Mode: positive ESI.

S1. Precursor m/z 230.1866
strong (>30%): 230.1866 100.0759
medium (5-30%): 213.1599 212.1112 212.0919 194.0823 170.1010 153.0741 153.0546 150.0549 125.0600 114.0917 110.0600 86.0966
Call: Ion C11H24N3O2+, likely [M+H]+ of C11H23N3O2; structure open. Elutes at 0.6 min.
Peaks:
230.1866 C11H24N3O2+ (precursor)
213.1599 C11H21N2O2+ (loss of NH3)
125.0600 C7H9O2+
114.0917 C6H12NO+
110.0600 C6H8NO+
100.0759 C5H10NO+
86.0966 C5H12N+

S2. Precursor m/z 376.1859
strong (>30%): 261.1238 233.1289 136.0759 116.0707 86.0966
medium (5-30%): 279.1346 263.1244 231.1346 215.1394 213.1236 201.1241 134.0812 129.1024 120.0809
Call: Small ions: 136.0759 C8H10NO+, 134.0812 C5H12NO3+, 129.1024 C6H13N2O+, 120.0809 C8H10N+, 116.0707 C5H10NO2+, 86.0966 C5H12N+. Often a marker: 136.0759 (tyrosine immonium), 86.0966 (leucine or isoleucine immonium); isomers are possible. No confident formula. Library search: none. Elutes at 2.0 min.

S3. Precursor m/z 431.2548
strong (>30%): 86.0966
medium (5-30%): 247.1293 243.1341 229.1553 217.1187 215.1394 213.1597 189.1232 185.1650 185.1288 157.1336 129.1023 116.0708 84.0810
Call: Ranked ion formulas (unconfirmed): C24H35N2O5+ (score 0.78, explains 93%). Under C24H35N2O5+: peaks explained: 247.1293 C10H19N2O5+, 243.1341 C11H19N2O4+, 229.1553 C11H21N2O3+, 217.1187 C9H17N2O4+, 215.1394 C10H19N2O3+, 213.1597 C11H21N2O2+, 189.1232 C8H17N2O3+, 185.1650 C10H21N2O+, 185.1288 C9H17N2O2+, 157.1336 C8H17N2O+, 129.1023 C6H13N2O+, 116.0708 C5H10NO2+, 86.0966 C5H12N+, 84.0810 C5H10N+. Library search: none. Elutes at 2.0 min.

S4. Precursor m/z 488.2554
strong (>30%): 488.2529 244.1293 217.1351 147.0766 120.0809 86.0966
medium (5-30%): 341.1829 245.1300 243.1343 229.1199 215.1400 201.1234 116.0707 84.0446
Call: Small ions: 147.0766 C5H11N2O3+, 120.0809 C8H10N+, 116.0707 C5H10NO2+, 86.0966 C5H12N+, 84.0446 C4H6NO+. Often a marker: 120.0809 (phenylalanine immonium), 86.0966 (leucine or isoleucine immonium), 84.0446 (glutamate or glutamine fragment); isomers are possible. No confident formula. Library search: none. Elutes at 2.1 min.

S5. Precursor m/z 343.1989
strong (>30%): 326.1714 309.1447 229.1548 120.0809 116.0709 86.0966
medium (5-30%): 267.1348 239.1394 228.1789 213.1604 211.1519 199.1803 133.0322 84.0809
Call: Ion formula probably C15H27N4O5+. A better scan would help confirm this. Elutes at 2.1 min.
Peaks:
326.1714 C15H24N3O5+ (loss of NH3)
267.1348 C13H19N2O4+ (loss of C2H8N2O)
239.1394 C12H19N2O3+
229.1548 C11H21N2O3+
213.1604 C11H21N2O2+
199.1803 C11H23N2O+
120.0809 C8H10N+
116.0709 C5H10NO2+
86.0966 C5H12N+
84.0809 C5H10N+

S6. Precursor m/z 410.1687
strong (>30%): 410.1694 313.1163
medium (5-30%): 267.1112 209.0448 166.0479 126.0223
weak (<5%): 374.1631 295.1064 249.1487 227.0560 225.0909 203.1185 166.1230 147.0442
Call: Ion formula probably C20H25N3NaO5+. Elutes at 2.5 min.
Peaks:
410.1694 C20H25N3NaO5+ (precursor)
313.1163 C15H18N2NaO4+ (loss of C5H7NO)
295.1064 C15H16N2NaO3+
267.1112 C14H16N2NaO2+
249.1487 C15H21O3+
227.0560 C11H10NNaO3+•
225.0909 C15H13O2+
209.0448 C10H9O5+
203.1185 C12H15N2O+
166.1230 C10H16NO+
166.0479 C6H9NNaO3+
147.0442 C9H7O2+
Possible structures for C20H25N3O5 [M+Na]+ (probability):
0.14 O=CN1CCCC1C(=O)NC(Cc1ccccc1)C(=O)N1CCCC1C(=O)O (in silico)
0.86 none of these

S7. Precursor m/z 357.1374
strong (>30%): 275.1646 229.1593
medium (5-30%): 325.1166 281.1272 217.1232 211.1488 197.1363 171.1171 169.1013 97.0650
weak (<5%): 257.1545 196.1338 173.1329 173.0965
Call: Ranked ion formulas (unconfirmed): C17H25O6S+ (score 0.88, explains 82%). If right, neutral C17H24O6S, [M+H]+. Under C17H25O6S+: peaks explained: 275.1646 C17H23O3+, 257.1545 C17H21O2+, 229.1593 C16H21O+, 217.1232 C14H17O2+, 211.1488 C16H19+, 197.1363 C12H21S+, 173.0965 C12H13O+, 171.1171 C13H15+, 169.1013 C13H13+, 97.0650 C6H9O+. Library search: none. Elutes at 2.8 min.

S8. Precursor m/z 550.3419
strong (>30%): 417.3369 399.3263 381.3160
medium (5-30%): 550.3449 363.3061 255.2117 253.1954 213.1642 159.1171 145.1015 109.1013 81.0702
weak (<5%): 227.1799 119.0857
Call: Ion C27H52NO8S+, likely [M+NH4]+ of C27H48O8S; structure open. Elutes at 3.7 min.

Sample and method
Organism: Mus musculus
Mass spectrometer: Q Exactive
Material: feces
Data set: IHCair BSH mouse fecal QE
